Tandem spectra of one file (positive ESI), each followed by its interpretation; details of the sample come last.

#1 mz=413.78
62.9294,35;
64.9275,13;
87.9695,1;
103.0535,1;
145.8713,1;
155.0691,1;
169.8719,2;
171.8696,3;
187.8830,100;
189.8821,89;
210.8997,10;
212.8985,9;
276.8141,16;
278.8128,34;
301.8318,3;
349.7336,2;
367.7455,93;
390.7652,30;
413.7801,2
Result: Reads as inorganic or metal-containing ion. Confidence 0.80. RT = 7.1 min

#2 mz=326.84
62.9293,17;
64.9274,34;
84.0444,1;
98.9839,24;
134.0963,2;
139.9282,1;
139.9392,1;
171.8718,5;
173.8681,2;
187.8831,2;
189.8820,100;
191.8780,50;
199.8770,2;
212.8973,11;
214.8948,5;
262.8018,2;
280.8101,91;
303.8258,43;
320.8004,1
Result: Reads as inorganic or metal-containing ion. Confidence 0.80. RT = 7.0 min

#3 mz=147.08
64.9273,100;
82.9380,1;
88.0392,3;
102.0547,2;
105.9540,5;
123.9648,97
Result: Reads as inorganic or metal-containing ion. Confidence 0.80. RT = 7.0 min

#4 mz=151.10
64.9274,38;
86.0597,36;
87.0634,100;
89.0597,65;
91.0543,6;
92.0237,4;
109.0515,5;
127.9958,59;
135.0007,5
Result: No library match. No formula scored well. Small ions: 91.0543 C7H7+, 86.0597 C4H8NO+. RT = 7.1 min

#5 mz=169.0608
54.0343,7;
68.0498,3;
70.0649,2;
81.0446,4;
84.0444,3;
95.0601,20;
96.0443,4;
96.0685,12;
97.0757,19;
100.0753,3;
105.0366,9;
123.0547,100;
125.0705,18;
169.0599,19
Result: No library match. No formula scored well. Small ions: 125.0705 C6H9N2O+, 97.0757 C5H9N2+, 95.0601 C5H7N2+, 54.0343 C3H4N+. RT = 7.0 min

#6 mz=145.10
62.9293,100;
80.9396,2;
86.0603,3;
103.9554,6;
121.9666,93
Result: Reads as inorganic or metal-containing ion. This scan alone may not settle the call. Confidence 0.78. RT = 7.0 min

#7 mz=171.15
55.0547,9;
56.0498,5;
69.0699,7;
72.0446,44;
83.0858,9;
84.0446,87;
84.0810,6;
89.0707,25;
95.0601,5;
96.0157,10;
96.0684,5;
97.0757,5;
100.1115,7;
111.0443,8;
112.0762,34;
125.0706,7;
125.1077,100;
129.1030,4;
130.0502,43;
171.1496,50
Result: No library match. No formula scored well. Small ions: 125.1077 C7H13N2+, 112.0762 C6H10NO+, 100.1115 C6H14N+, 89.0707 C3H9N2O+, 84.0810 C5H10N+, 84.0446 C4H6NO+, 83.0858 C6H11+, 72.0446 C3H6NO+, 69.0699 C5H9+, 55.0547 C4H7+. RT = 7.1 min

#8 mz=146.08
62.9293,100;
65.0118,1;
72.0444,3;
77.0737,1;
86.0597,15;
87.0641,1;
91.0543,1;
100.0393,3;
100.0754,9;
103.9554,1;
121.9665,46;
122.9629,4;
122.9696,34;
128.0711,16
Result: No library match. No formula scored well. Small ions: 128.0711 C6H10NO2+, 100.0754 C5H10NO+, 86.0597 C4H8NO+. RT = 7.0 min

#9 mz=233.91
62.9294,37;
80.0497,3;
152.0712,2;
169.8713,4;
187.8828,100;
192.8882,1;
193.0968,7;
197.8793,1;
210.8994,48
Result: Reads as inorganic or metal-containing ion. Confidence 0.80. RT = 7.2 min

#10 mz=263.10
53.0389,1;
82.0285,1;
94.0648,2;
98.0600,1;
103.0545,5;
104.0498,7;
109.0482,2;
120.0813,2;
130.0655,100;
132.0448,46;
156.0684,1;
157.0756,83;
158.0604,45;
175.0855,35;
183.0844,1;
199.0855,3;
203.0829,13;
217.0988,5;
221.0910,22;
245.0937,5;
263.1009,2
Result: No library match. No formula scored well. Small ions: 104.0498 C7H6N+. RT = 7.3 min

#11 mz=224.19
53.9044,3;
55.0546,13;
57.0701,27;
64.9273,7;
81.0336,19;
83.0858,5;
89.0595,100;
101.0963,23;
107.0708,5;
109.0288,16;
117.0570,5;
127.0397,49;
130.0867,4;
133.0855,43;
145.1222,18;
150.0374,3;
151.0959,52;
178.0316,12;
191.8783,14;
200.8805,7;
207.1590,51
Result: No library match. No formula scored well. RT = 7.1 min

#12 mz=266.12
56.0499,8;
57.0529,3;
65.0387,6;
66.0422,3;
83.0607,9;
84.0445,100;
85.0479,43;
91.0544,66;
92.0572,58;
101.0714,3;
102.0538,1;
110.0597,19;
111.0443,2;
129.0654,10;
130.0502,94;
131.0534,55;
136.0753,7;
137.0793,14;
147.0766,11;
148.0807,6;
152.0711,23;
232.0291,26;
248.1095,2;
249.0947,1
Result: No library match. No formula scored well. Small ions: 152.0711 C8H10NO2+, 136.0753 C8H10NO+, 129.0654 C5H9N2O2+, 110.0597 C6H8NO+, 91.0544 C7H7+, 84.0445 C4H6NO+, 65.0387 C5H5+, 56.0499 C3H6N+. RT = 7.2 min

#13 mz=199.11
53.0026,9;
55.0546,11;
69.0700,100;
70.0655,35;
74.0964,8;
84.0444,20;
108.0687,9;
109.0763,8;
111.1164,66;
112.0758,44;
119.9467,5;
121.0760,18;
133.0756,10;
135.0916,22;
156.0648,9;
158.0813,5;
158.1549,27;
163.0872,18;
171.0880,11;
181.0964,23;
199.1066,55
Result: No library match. No formula scored well. Small ions: 133.0756 C8H9N2+, 111.1164 C8H15+, 109.0763 C6H9N2+, 74.0964 C4H12N+, 70.0655 C4H8N+, 69.0700 C5H9+, 55.0546 C4H7+. RT = 7.0 min

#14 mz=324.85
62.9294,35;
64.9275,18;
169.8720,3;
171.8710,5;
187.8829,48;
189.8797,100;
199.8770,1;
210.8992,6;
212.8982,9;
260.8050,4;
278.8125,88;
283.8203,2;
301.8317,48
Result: Reads as inorganic or metal-containing ion. Confidence 0.80. RT = 7.0 min

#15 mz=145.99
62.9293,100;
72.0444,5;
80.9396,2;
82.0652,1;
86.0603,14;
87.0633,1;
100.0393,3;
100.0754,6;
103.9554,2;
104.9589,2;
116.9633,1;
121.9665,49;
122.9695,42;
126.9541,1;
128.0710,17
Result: Reads as inorganic or metal-containing ion. Confidence 0.80. RT = 7.0 min

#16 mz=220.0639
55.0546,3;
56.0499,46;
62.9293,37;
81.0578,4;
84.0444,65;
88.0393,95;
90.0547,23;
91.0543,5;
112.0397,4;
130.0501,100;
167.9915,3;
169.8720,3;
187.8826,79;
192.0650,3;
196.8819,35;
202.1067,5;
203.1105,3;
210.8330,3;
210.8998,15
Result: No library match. No formula scored well. Small ions: 130.0501 C5H8NO3+, 90.0547 C3H8NO2+, 88.0393 C3H6NO2+, 84.0444 C4H6NO+, 56.0499 C3H6N+. RT = 7.0 min

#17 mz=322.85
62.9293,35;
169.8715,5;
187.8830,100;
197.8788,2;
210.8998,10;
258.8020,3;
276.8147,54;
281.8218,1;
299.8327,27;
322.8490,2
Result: Reads as inorganic or metal-containing ion. Confidence 0.80. RT = 7.3 min

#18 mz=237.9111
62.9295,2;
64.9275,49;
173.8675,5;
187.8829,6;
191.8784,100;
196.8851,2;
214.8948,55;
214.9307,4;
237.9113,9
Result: Reads as inorganic or metal-containing ion. Confidence 0.80. RT = 7.1 min

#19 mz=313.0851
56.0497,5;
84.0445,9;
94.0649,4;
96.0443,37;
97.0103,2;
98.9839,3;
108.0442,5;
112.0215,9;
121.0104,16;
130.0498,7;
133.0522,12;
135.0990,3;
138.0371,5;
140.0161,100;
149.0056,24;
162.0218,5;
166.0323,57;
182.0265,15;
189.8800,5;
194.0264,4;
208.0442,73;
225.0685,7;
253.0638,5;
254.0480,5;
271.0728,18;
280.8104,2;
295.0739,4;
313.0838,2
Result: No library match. No formula scored well. Small ions: 130.0498 C5H8NO3+, 96.0443 C5H6NO+, 84.0445 C4H6NO+, 56.0497 C3H6N+. RT = 7.1 min

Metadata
Sample origin: Homo sapiens
MS platform: Q Exactive
Preparation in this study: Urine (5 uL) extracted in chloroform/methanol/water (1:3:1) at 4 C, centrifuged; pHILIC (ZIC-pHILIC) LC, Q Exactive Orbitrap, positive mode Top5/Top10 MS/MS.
Smoking: Smoker
Method: pHILIC, Q Exactive, positive mode MS/MS
Material: urine
Clinical group: resistant hypertension patients
Extract: chloroform/methanol/water (1:3:1)
Project: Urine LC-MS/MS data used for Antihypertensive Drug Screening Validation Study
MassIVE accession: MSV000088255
